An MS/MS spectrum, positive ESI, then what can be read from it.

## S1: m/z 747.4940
148.9964 100 C2H7NaO4P+
747.4913 77 C41H73NaO8P+ (precursor)
621.4850 70
622.4894 28
599.5018 23
137.0564 22 C6H10NaO2+
123.0401 20
237.1081 17
467.2519 17 C23H41NaO6P+
329.1607 11
385.1833 10
181.0835 10 C8H14NaO3+
197.0789 10 C8H14NaO4+
221.1146 10 C11H18NaO3+
623.5005 9 C39H68NaO4+ loss of C2H5O4P
209.0766 9
193.0840 9 C9H14NaO3+
415.1986 9 C22H33NaO4P+
600.5110 9
311.1458 9
271.1164 8
369.1888 8
211.0919 8
223.0944 8 C10H16NaO4+
341.1606 7
468.2589 7
267.1181 7
387.1940 7
253.1018 7
295.1499 7 C14H24NaO5+
603.5368 7
357.1494 6
443.2144 6 C20H37NaO7P+
124.0855 6
351.1750 6
123.1164 6 C9H15+
What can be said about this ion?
[M+Na]+ of C41H73O8P; probably CCCCCC=CCC=CCCCCCCCC(=O)OCC(COP(=O)(O)OCC)OC(=O)CCCCCCCC=CCC=CCCCCC or a near isomer. Likely class: Glycerophospholipids. Elutes at 11.1 min.
Structure candidates for C41H73O8P [M+Na]+, most likely first: CCCCCC=CCC=CCCCCCCCC(=O)OCC(COP(=O)(O)OCC)OC(=O)CCCCCCCC=CCC=CCCCCC, p=0.16; CCCC=CCC=CCCCCCCCC(=O)OCC(COP(=O)(O)OCC)OC(=O)CCCCCCCCCC=CCC=CCCCCC, p=0.07; CCCCC=CCC=CCCCCCCCC(=O)OCC(COP(=O)(O)OCC)OC(=O)CCCCCCCC=CCC=CCCCCCC, p=0.03; none of these, p=0.74

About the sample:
Study organism: Homo sapiens
Instrument: maXis
This injection: extract: ethanol; material: blackberries; method: C18 RP-UHPLC, positive polarity, Bruker maXis Impact
Study: CIAO C18-LC-MS/MS Positive Polarity
